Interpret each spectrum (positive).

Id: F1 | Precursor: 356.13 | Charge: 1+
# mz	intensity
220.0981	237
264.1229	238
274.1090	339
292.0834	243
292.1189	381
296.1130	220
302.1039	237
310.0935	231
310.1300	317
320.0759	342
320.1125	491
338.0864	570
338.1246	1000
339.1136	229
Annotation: Not annotated. tR 2.6 min.

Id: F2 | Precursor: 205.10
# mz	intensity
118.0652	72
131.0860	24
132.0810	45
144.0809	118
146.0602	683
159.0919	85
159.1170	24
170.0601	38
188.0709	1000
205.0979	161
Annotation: Unassigned. tR 2.6 min.

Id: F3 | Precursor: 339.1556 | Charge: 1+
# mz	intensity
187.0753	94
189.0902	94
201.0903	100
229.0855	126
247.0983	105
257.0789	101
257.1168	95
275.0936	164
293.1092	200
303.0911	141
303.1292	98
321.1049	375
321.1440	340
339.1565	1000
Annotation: Unknown. tR 2.6 min.

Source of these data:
Source given for the study: environmental samples
Mass spectrometer: Q Exactive
Study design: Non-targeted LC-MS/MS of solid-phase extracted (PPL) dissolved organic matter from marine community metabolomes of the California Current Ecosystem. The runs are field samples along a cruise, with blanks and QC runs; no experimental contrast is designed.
Latitude and longitude as deposited: 34.85 N, 121.45 W
Extract: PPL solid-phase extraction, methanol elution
Material: seawater dissolved organic matter
Method: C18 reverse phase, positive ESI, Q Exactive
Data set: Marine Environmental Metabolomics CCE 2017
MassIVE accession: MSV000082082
